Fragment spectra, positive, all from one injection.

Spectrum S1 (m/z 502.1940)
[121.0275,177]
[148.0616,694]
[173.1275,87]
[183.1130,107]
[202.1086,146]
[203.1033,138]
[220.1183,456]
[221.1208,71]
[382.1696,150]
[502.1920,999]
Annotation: Tentative composition C23H28N5O8+. Estimated probability 0.51. Eluted at 2.6 min.
Assigned peaks: 121.0275 C7H5O2+ | 173.1275 C8H17N2O2+ | 183.1130 C9H15N2O2+ | 203.1033 C8H15N2O4+ | 382.1696 C16H24N5O6+ (loss of C7H4O2) | 502.1920 precursor

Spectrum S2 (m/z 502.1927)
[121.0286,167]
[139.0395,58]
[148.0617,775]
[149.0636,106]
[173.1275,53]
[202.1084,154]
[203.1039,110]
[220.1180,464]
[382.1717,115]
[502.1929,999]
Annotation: Tentative composition C23H28N5O8+. Estimated probability 0.51. Eluted at 2.7 min.
Assigned peaks: 121.0286 C7H5O2+ | 139.0395 C7H7O3+ | 173.1275 C8H17N2O2+ | 502.1929 precursor

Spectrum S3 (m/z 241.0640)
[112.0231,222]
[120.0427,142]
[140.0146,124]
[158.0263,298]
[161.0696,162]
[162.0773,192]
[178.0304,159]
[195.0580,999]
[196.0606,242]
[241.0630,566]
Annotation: Tentative composition C10H13N2O3S+. Estimated probability 0.53. Eluted at 2.7 min.
Assigned peaks: 120.0427 C7H6NO+ (loss of C3H7NO2S) | 140.0146 C6H6NOS+ (loss of C4H7NO2) | 158.0263 C6H8NO2S+ (loss of C4H5NO) | 161.0696 C9H9N2O+ (loss of CH4O2S) | 178.0304 C9H8NOS+ (loss of CH5NO2) | 195.0580 C9H11N2OS+ (loss of CH2O2) | 241.0630 precursor

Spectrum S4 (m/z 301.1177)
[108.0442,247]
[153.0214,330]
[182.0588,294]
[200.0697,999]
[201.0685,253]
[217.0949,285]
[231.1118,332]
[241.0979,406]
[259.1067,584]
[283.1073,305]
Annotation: C16H17N2O4+; most likely C16H16N2O4 as [M+H]+. No structure assigned. Estimated probability 0.76. Eluted at 2.7 min.
Assigned peaks: 108.0442 C6H6NO+ (loss of C10H11NO3) | 182.0588 C12H8NO+ (loss of C4H9NO3) | 200.0697 C12H10NO2+ (loss of C4H7NO2) | 217.0949 C12H13N2O2+ (loss of C4H4O2) | 231.1118 C13H15N2O2+ (loss of C3H2O2) | 241.0979 C14H13N2O2+ (loss of C2H4O2) | 259.1067 C14H15N2O3+ (loss of C2H2O) | 283.1073 C16H15N2O3+ (loss of H2O)
Possible structures for C16H16N2O4 [M+H]+ (probability): 22% CC(=O)Nc1ccc(O)c(-c2cc(NC(C)=O)ccc2O)c1 | 5% CC(=O)Nc1ccc(-c2ccc(NC(C)=O)c(O)c2)cc1O | 73% something else

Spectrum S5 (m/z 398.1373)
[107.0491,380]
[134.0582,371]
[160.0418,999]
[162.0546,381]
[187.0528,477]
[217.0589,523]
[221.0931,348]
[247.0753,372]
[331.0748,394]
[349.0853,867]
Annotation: Tentative composition C17H24N3O6S+. Estimated probability 0.70. Eluted at 2.7 min.
Assigned peaks: 107.0491 C7H7O+ | 134.0582 C8H8NO+ | 160.0418 C6H10NO2S+ | 162.0546 C9H8NO2+ | 217.0589 C11H9N2O3+ (loss of C6H15NO3S) | 247.0753 C9H15N2O4S+ (loss of C8H9NO2) | 331.0748 C16H15N2O4S+ (loss of CH9NO2) | 349.0853 C16H17N2O5S+ (loss of CH7NO)
Possible structures (probability): 30% COC(=O)C(NC(=O)C(N)c1ccc(O)cc1)C1NC(C(=O)O)C(C)(C)S1 as [M+H]+ | 7% COC1(NC(=O)Cc2ccccc2O)C(=O)N2C(C(=O)O)C(C)(C)SC21 as [M+NH4]+ | 3% COC1(NC(=O)Cc2cccc(O)c2)C(=O)N2C(C(=O)O)C(C)(C)SC21 as [M+NH4]+ | 3% COC1(NC(=O)COc2ccccc2)C(=O)N2C(C(=O)O)C(C)(C)SC21 as [M+NH4]+ | 57% something else

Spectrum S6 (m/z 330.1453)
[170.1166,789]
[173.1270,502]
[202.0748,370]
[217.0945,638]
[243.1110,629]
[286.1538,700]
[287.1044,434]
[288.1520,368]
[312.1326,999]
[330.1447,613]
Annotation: C17H20N3O4+; most likely C17H19N3O4 as [M+H]+. No structure assigned. A better scan would help confirm this. Estimated probability 0.84. Eluted at 2.8 min.
Assigned peaks: 170.1166 C9H16NO2+ (loss of C8H4N2O2) | 217.0945 C12H13N2O2+ (loss of C5H7NO2) | 243.1110 C14H15N2O2+ (loss of C3H5NO2) | 286.1538 C16H20N3O2+ (loss of CO2) | 287.1044 C15H15N2O4+ (loss of C2H5N) | 312.1326 C17H18N3O3+ (loss of H2O) | 330.1447 precursor
Possible structures for C17H19N3O4 [M+H]+ (probability): 32% O=C(O)c1cn(C2CC2)c2cc(N3CCNCC3)c(O)cc2c1=O | 4% O=C(O)c1cn(C2CC2)c2cc(N3CCNCC3)cc(O)c2c1=O (in silico) | 64% something else

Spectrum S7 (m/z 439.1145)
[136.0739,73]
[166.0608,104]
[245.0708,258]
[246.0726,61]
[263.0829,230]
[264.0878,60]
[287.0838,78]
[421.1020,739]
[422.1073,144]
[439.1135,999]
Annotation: Mass differences fit H2O to 421.1020, C6H8O6 to 263.0829. Tentative formulas, best first: C17H24N2NaO8S+ 0.13. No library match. Eluted at 2.9 min.

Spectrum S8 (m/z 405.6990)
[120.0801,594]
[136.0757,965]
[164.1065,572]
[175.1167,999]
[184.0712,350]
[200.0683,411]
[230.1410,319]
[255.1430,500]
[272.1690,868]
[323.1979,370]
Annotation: Formula: undetermined. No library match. Eluted at 3.0 min.

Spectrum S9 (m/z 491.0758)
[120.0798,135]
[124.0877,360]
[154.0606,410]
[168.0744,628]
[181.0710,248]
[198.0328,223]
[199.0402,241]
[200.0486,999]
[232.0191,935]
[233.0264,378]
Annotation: Formula: undetermined. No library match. Eluted at 3.0 min.

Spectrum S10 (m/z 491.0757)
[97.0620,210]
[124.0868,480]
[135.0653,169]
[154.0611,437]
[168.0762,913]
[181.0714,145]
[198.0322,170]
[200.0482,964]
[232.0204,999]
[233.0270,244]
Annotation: Tentative formulas, best first: C24H20NaO8S+ 0.15. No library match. Eluted at 3.1 min.

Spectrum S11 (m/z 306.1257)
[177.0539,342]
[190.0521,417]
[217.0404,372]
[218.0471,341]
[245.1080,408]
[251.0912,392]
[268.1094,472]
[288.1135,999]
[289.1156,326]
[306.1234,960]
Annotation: [M+H]+ of C15H16FN3O3; best candidate, uncertain: NCCNc1cc2c(cc1F)c(=O)c(C(=O)O)cn2C1CC1. Class: Quinolines and derivatives. Estimated probability 0.70. Eluted at 3.1 min.
Assigned peaks: 177.0539 C10H9O3+ (loss of C5H8FN3) | 217.0404 C11H6FN2O2+ (loss of C4H11NO) | 245.1080 C14H14FN2O+ (loss of CH3NO2) | 288.1135 C15H15FN3O2+ (loss of H2O) | 306.1234 precursor
Possible structures for C15H16FN3O3 [M+H]+ (probability): 70% NCCNc1cc2c(cc1F)c(=O)c(C(=O)O)cn2C1CC1 | 30% something else

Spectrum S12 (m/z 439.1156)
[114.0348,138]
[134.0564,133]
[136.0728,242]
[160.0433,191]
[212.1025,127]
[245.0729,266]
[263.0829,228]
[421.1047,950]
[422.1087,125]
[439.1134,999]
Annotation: Mass differences fit H2O to 421.1047, C6H8O6 to 263.0829. Tentative formulas, best first: C19H23N2O8S+ 0.32. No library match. Eluted at 3.1 min.

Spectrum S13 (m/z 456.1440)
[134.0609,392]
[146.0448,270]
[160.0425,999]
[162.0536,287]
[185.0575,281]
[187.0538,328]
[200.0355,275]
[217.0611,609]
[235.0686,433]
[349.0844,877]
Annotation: Tentative composition C19H26N3O8S+. Estimated probability 0.65. Eluted at 3.1 min.
Assigned peaks: 134.0609 C8H8NO+ | 146.0448 C5H8NO4+ | 160.0425 C6H10NO2S+ | 162.0536 C9H8NO2+ | 349.0844 C16H17N2O5S+ (loss of C3H9NO3)

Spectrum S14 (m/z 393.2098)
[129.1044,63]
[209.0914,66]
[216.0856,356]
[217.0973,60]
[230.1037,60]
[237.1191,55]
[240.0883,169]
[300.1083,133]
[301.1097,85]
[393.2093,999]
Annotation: C19H29N4O5+; most likely C19H28N4O5 as [M+H]+. No structure assigned. A better scan would help confirm this. Estimated probability 0.78. Eluted at 3.1 min.
Assigned peaks: 209.0914 C10H13N2O3+ (loss of C9H16N2O2) | 216.0856 C9H14NO5+ (loss of C10H15N3) | 217.0973 C12H13N2O2+ (loss of C7H16N2O3) | 237.1191 C7H17N4O5+ (loss of C12H12) | 240.0883 C11H14NO5+ (loss of C8H15N3) | 393.2093 precursor

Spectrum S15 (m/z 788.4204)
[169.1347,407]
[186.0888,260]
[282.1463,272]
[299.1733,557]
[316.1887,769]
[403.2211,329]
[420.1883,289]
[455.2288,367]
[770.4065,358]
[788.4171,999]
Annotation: Tentative composition C33H58N9O13+. Estimated probability 0.68. Eluted at 3.3 min.
Assigned peaks: 169.1347 C9H17N2O+ | 770.4065 C33H56N9O12+ (loss of H2O) | 788.4171 precursor

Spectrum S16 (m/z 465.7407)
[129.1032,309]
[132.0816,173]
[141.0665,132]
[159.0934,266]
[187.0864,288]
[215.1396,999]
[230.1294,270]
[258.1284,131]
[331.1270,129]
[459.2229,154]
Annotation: By mass alone: 129.1032 C6H13N2O+. Formula: undetermined. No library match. Eluted at 3.3 min.

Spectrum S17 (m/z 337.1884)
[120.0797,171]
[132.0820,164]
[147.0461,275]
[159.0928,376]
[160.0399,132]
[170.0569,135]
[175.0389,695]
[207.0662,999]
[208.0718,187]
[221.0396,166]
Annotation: Tentative composition C16H25N4O4+. A better scan would help confirm this. Estimated probability 0.73. Eluted at 3.3 min.
Assigned peaks: 120.0797 C8H10N+ | 132.0820 C9H10N+ | 159.0928 C10H11N2+ (loss of C6H14N2O4) | 160.0399 C9H6NO2+ (loss of C7H19N3O2) | 175.0389 C10H7O3+ (loss of C6H18N4O) | 207.0662 C11H11O4+ (loss of C5H14N4)

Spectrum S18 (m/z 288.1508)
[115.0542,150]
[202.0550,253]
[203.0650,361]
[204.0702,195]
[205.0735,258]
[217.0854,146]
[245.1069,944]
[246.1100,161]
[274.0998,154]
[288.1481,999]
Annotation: [M+H]+ of C16H18FN3O, probably 1-cyclopropyl-6-fluoro-7-piperazin-1-ylquinolin-4-one, O=c1ccn(C2CC2)c2cc(N3CCNCC3)c(F)cc12. Eluted at 3.4 min.

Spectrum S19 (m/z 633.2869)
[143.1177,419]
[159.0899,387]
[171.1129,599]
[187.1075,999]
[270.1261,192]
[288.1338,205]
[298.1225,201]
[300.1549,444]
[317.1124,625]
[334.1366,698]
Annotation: Tentative composition C27H42N6NaO10+. This ion alone may not settle the call. Estimated probability 0.65. Eluted at 3.5 min.
Assigned peaks: 143.1177 C7H15N2O+

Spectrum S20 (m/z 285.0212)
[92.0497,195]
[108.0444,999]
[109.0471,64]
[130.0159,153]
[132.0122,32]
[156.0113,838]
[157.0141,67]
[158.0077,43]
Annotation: [M+H]+ of C10H9ClN4O2S, probably Sulfachloropyridazine, Nc1ccc(S(=O)(=O)Nc2ccc(Cl)nn2)cc1. Class: Benzene and substituted derivatives. Estimated probability 0.84. Eluted at 3.5 min.
Assigned peaks: 92.0497 C6H6N+ (piece *c1ccc(N)cc1) | 108.0444 C6H6NO+ (loss of C4H4ClN3OS) | 130.0159 C4H5ClN3+ (piece *Nc1ccc(Cl)nn1) | 156.0113 C6H6NO2S+ (piece *S(=O)(=O)c1ccc(N)cc1)
Possible structures for C10H9ClN4O2S [M+H]+ (probability): 84% Sulfachloropyridazine, Nc1ccc(S(=O)(=O)Nc2ccc(Cl)nn2)cc1 | 6% Sulfaclozine, Nc1ccc(S(=O)(=O)Nc2cncc(Cl)n2)cc1 | 10% something else

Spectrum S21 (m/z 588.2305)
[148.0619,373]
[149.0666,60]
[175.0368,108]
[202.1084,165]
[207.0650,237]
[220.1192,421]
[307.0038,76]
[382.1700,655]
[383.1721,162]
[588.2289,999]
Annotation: Tentative composition C27H34N5O10+. Estimated probability 0.54. Eluted at 3.5 min.
Assigned peaks: 148.0619 C6H6N5+ | 588.2289 precursor
Possible structures for C27H33N5O10 [M+H]+ (probability): 10% COc1cc(C=CC(=O)OCC2OC(OCC(C)=CCNc3ncnc4nc[nH]c34)C(O)C(O)C2O)cc(OC)c1O (in silico) | 90% something else

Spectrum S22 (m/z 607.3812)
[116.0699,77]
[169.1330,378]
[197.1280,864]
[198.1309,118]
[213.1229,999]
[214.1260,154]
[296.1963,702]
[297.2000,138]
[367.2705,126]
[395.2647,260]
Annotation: [M+H]+ of C30H50N6O7; a weak lead is CC(C)C(NC(=O)C1CCCN1)C(=O)NC(C(=O)NC(C(=O)N1CCCC1C(=O)N1CCCC1C(=O)O)C(C)C)C(C)C or something close to it. Estimated probability 0.64. Eluted at 3.5 min.
Assigned peaks: 116.0699 C5H10NO2+ | 169.1330 C9H17N2O+ | 197.1280 C10H17N2O2+ | 213.1229 C10H17N2O3+ | 296.1963 C15H26N3O3+
Possible structures for C30H50N6O7 [M+H]+ (probability): 64% CC(C)C(NC(=O)C1CCCN1)C(=O)NC(C(=O)NC(C(=O)N1CCCC1C(=O)N1CCCC1C(=O)O)C(C)C)C(C)C | 4% CC(C)C(N)C(=O)N1CCCC1C(=O)NC(C(=O)NC(C(=O)N1CCCC1C(=O)N1CCCC1C(=O)O)C(C)C)C(C)C (in silico) | 32% something else

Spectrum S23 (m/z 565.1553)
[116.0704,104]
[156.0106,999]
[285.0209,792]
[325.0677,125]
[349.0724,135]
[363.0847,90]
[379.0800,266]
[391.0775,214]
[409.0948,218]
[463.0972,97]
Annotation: The ion is C26H29O14+. Much of the strong signal is not assigned to this ion. Eluted at 3.6 min.

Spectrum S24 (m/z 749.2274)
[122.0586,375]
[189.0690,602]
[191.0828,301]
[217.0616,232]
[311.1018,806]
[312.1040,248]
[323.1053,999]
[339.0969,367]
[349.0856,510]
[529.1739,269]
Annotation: C32H41N6O11S2+; most likely C32H40N6O11S2 as [M+H]+. No structure assigned. Estimated probability 0.88. Eluted at 3.6 min.
Assigned peaks: 122.0586 C7H8NO+
Possible structures for C32H40N6O11S2 [M+H]+ (probability): 35% CC1(C)SC(C(NC(=O)C(NC(=O)C(NC(=O)C(N)c2ccc(O)cc2)C2NC(C(=O)O)C(C)(C)S2)c2ccc(O)cc2)C(=O)O)NC1C(=O)O | 6% CC1(C)SC(CNC(=O)C(NC(=O)C(NC(=O)C(NC(=O)O)c2ccc(O)cc2)C2NC(C(=O)O)C(C)(C)S2)c2ccc(O)cc2)NC1C(=O)O (in silico) | 3% CC1(C)SC(CN(C(=O)O)C(=O)C(NC(=O)C(NC(=O)C(N)c2ccc(O)cc2)C2NC(C(=O)O)C(C)(C)S2)c2ccc(O)cc2)NC1C(=O)O (in silico) | 56% something else

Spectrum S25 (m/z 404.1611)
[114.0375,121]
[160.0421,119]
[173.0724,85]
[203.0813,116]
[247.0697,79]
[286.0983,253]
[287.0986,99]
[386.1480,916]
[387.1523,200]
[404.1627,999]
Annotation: Mass differences fit H2O to 386.1480. Tentative formulas, best first: C21H21F3N3O2+ 0.31. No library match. Eluted at 3.7 min.

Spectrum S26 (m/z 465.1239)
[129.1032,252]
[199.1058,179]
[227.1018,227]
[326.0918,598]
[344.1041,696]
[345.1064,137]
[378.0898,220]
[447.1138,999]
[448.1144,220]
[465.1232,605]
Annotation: Mass differences fit H2O to 447.1138. By mass alone: 129.1032 C6H13N2O+. Formula: undetermined. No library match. Eluted at 3.7 min.

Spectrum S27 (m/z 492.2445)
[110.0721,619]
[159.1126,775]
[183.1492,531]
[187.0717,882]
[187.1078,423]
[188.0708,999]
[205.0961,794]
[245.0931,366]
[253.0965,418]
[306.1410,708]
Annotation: C23H34N5O7+; most likely C23H33N5O7 as [M+H]+. No structure assigned. A better scan would help confirm this. Estimated probability 0.93. Eluted at 3.7 min.
Assigned peaks: 159.1126 C7H15N2O2+ | 183.1492 C10H19N2O+ | 187.0717 C7H11N2O4+ | 187.1078 C8H15N2O3+ | 188.0708 C11H10NO2+ | 205.0961 C11H13N2O2+ | 253.0965 C15H13N2O2+
Possible structures for C23H33N5O7 [M+H]+ (probability): 16% CC(C)C(NC(=O)C(N)CO)C(=O)NC(C(=O)NC(Cc1c[nH]c2ccccc12)C(=O)O)C(C)O (in silico) | 84% something else

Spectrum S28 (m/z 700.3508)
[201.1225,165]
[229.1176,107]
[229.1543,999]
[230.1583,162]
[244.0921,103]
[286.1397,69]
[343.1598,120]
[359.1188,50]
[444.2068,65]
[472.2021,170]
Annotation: Tentative composition C30H50N7O12+. Estimated probability 0.69. Eluted at 3.7 min.
Assigned peaks: 201.1225 C9H17N2O3+ | 229.1543 C11H21N2O3+

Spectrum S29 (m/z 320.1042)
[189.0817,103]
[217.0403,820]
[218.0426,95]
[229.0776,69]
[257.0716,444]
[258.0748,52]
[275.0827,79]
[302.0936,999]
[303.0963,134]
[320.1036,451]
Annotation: [M+H]+ of C15H14FN3O4; best candidate, uncertain: NC(=O)CNc1cc2c(cc1F)c(=O)c(C(=O)O)cn2C1CC1. Class: Quinolines and derivatives. Estimated probability 0.55. Eluted at 3.8 min.
Assigned peaks: 189.0817 C11H10FN2+ (loss of C4H5NO4) | 229.0776 C13H10FN2O+ (loss of C2H5NO3) | 257.0716 C14H10FN2O2+ (loss of CH5NO2) | 275.0827 C14H12FN2O3+ (loss of CH3NO) | 302.0936 C15H13FN3O3+ (loss of H2O) | 320.1036 precursor
Possible structures for C15H14FN3O4 [M+H]+ (probability): 55% NC(=O)CNc1cc2c(cc1F)c(=O)c(C(=O)O)cn2C1CC1 | 45% something else

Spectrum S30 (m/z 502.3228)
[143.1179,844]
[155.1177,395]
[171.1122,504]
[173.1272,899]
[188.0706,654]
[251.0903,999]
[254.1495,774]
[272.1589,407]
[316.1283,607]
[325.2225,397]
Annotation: C23H44N5O7+; most likely C23H43N5O7 as [M+H]+. No structure assigned. A better scan would help confirm this. Estimated probability 0.91. Eluted at 3.8 min.
Assigned peaks: 143.1179 C7H15N2O+ | 155.1177 C8H15N2O+ | 171.1122 C8H15N2O2+ | 173.1272 C8H17N2O2+ | 188.0706 C11H10NO2+ | 254.1495 C12H20N3O3+ | 272.1589 C12H22N3O4+

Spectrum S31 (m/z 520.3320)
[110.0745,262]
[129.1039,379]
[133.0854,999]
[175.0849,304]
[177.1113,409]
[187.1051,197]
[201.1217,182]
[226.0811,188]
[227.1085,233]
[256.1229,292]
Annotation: Tentative composition C22H50NO12+. A better scan would help confirm this. Eluted at 3.8 min.

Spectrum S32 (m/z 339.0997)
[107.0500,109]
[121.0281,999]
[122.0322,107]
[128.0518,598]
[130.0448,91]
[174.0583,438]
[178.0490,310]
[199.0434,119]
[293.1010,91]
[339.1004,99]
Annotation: C15H19N2O5S+; most likely C15H18N2O5S as [M+H]+. No structure assigned. Class: Carboxylic acids and derivatives. A better scan would help confirm this. Estimated probability 0.88. Eluted at 3.8 min.
Assigned peaks: 107.0500 C7H7O+ | 121.0281 C7H5O2+ | 128.0518 C6H10NS+ | 174.0583 C7H12NO2S+ (loss of C8H7NO3) | 178.0490 C9H8NO3+ (loss of C6H11NO2S) | 199.0434 C9H11O3S+ (loss of C6H8N2O2) | 339.1004 precursor
Possible structures for C15H18N2O5S [M+H]+ (probability): 10% CC1(C)SC(CNC(=O)C(=O)c2ccc(O)cc2)NC1C(=O)O (in silico) | 4% CC1(C)SC(C(C=O)NC(=O)c2ccccc2O)NC1C(=O)O (in silico) | 86% something else

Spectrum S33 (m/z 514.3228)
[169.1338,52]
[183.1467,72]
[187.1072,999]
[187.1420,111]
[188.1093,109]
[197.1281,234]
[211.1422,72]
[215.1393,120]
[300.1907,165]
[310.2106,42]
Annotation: C24H44N5O7+; most likely C24H43N5O7 as [M+H]+. No structure assigned. Estimated probability 0.76. Eluted at 3.8 min.
Assigned peaks: 169.1338 C9H17N2O+ | 187.1072 C8H15N2O3+ | 197.1281 C10H17N2O2+ | 215.1393 C10H19N2O3+ | 300.1907 C14H26N3O4+

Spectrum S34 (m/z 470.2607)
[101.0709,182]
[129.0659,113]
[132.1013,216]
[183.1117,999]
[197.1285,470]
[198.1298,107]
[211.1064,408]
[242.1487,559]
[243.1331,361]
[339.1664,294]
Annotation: C21H36N5O7+; most likely C21H35N5O7 as [M+H]+. No structure assigned. Estimated probability 0.84. Eluted at 4.0 min.
Assigned peaks: 101.0709 C4H9N2O+ | 129.0659 C5H9N2O2+ | 132.1013 C6H14NO2+ | 183.1117 C9H15N2O2+ | 197.1285 C10H17N2O2+ | 211.1064 C10H15N2O3+ | 242.1487 C11H20N3O3+ | 243.1331 C11H19N2O4+
Possible structures for C21H35N5O7 [M+H]+ (probability): 8% CC(C)CC(NC(=O)C(CCC(N)=O)NC(=O)C(NC(=O)C1CCC(=O)N1)C(C)C)C(=O)O (in silico) | 7% CCC(C)C(NC(=O)C(CCC(N)=O)NC(=O)C(NC(=O)C1CCC(=O)N1)C(C)C)C(=O)O (in silico) | 85% something else

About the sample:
Organisms in the study include: Homo sapiens, Rattus norvegicus
Acquired on: maXis
Preparation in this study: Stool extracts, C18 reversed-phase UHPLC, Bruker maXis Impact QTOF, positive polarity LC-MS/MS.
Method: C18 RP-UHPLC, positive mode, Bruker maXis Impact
Material: stool
Data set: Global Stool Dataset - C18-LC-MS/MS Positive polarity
